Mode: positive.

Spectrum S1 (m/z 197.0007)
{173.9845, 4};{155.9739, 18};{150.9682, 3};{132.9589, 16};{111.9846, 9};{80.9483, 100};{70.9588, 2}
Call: Reads as inorganic or metal-containing ion. (p = 0.80).

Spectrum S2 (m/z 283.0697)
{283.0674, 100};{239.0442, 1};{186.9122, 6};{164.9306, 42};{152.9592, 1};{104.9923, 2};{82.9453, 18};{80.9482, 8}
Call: Reads as inorganic or metal-containing ion. (p = 0.80).

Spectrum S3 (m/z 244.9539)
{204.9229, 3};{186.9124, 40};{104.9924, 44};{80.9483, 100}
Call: Reads as inorganic or metal-containing ion. (p = 0.80).

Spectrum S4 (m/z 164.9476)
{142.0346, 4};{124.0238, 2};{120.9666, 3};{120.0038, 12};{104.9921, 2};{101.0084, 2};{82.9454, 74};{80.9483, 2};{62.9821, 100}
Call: Reads as inorganic or metal-containing ion. (p = 0.80).

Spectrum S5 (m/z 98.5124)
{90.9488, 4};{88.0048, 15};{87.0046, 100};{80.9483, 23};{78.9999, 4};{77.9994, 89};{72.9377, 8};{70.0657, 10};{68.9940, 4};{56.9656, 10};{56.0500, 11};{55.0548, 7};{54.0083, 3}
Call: No confident formula. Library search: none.

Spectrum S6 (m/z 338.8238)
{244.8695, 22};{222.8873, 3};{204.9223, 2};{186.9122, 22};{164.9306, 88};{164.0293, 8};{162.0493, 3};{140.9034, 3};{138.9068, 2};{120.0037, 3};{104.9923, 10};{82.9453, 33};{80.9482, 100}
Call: Reads as inorganic or metal-containing ion. (p = 0.80).

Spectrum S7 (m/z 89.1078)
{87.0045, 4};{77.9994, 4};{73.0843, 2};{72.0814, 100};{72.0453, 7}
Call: Precursor loses NH3 to 72.0814. Small ions: 72.0814 C4H10N+. No confident formula. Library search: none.

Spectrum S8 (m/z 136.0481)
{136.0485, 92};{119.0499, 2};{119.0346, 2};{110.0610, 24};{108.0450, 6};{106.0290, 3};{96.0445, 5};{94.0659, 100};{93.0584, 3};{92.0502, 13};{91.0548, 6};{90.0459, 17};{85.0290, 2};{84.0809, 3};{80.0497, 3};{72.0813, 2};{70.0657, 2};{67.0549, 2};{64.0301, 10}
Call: The ion is C4H7N3NaO+. This ion alone may not settle the call.

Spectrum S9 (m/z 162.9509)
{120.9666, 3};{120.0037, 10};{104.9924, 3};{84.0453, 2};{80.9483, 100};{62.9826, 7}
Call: Reads as inorganic or metal-containing ion. (p = 0.80).

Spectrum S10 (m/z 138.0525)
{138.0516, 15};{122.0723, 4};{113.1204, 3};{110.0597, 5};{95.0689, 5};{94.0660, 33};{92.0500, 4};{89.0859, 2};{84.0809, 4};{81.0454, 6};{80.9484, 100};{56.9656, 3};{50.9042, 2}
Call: The ion is C5H9NNaO2+. This ion alone may not settle the call.

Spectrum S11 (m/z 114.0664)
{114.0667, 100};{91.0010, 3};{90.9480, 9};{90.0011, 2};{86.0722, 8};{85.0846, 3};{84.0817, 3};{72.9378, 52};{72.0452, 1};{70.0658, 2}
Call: Tentative composition C4H8N3O+.

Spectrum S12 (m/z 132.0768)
{132.0765, 73} <C4H10N3O2+ precursor>;{123.0788, 5};{114.0666, 3};{112.0216, 2};{90.0551, 100} <C3H8NO2+ (loss of CH2N2)>;{87.0560, 4}
Call: Likely Creatine, CN(CC(=O)O)C(=N)N (C4H9N3O2, [M+H]+). (p = 0.84).
Structure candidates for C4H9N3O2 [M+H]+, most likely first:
  0.84 Creatine, CN(CC(=O)O)C(=N)N
  0.16 none of these

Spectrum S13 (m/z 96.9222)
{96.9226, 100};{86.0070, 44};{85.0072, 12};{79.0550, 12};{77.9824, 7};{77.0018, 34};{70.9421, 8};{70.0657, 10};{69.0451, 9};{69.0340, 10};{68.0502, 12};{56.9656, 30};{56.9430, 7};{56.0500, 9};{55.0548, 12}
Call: No confident formula. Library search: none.

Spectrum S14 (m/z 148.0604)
{148.0600, 6} <C5H10NO4+ precursor>;{131.0530, 3};{130.1429, 4};{130.0501, 30} <C5H8NO3+ (loss of H2O)>;{121.0292, 6};{113.1164, 9};{102.0550, 28} <C4H8NO2+ (loss of CH2O2)>;{85.0844, 2};{85.0482, 5};{85.0289, 2};{84.0816, 4};{84.0452, 100} <C4H6NO+ (loss of CH2O2 + H2O)>;{73.0849, 24};{72.0813, 21};{58.0658, 4};{56.0502, 2}
Call: Likely glutamic acid, NC(CCC(=O)O)C(=O)O (C5H9NO4, [M+H]+). Likely class: Carboxylic acids and derivatives. (p = 0.76).
Structure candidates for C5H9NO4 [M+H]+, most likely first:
  0.76 glutamic acid, NC(CCC(=O)O)C(=O)O
  0.05 4-amino-4-formyloxybutanoic acid, NC(CCC(=O)O)OC=O
  0.03 4,5-dihydroxypyrrolidine-2-carboxylic acid, O=C(O)C1CC(O)C(O)N1
  0.16 none of these

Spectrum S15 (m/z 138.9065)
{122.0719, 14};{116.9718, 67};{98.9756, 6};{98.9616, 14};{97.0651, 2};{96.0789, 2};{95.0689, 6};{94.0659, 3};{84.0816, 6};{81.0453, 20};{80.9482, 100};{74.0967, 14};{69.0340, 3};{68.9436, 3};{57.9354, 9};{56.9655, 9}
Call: No confident formula. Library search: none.

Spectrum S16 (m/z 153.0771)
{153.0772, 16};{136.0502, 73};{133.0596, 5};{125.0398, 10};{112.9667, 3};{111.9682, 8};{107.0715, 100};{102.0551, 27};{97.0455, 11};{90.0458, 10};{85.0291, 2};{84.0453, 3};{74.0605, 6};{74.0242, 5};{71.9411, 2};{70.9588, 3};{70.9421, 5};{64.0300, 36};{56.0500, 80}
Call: Precursor loses NH3 to 136.0502, CH2O2 to 107.0715. Small ions: 102.0551 C4H8NO2+, 74.0605 C3H8NO+, 74.0242 C2H4NO2+, 56.0500 C3H6N+. No confident formula. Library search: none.

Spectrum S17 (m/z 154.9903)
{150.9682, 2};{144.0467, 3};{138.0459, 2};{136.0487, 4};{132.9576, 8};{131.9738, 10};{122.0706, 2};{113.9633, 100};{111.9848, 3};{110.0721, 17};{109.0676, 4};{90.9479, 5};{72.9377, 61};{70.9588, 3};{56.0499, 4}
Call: Reads as inorganic or metal-containing ion. (p = 0.80).

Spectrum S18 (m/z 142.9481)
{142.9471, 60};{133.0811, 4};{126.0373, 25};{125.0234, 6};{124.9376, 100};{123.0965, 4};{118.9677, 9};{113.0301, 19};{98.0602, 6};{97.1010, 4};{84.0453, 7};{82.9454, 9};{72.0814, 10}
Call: Precursor loses H2O to 124.9376. No confident formula. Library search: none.

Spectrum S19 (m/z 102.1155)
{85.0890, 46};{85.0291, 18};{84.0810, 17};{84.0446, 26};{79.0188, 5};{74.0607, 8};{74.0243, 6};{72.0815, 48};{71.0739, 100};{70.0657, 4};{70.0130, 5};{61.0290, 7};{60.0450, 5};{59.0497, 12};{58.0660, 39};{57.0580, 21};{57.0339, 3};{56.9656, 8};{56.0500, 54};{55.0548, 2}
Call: Precursor loses NH3 to 85.0890, CH5N to 71.0739, C2H7N to 57.0580. Small ions: 72.0815 C4H10N+. No confident formula. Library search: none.

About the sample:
Source given for the study: Rattus norvegicus
MS platform: Thermo Q Exactive HF-X Orbitrap
Sample: method: positive ion mode, reversed phase HSS T3; chromatography: Reversed phase; ACQUITY UPLC HSS T3 (100 x 2.1mm,1.8um); material: Rat H9C2 cell line
Study: The metabolic effects of succinylation and desuccinylation of HADHB at lysine 292
Accession: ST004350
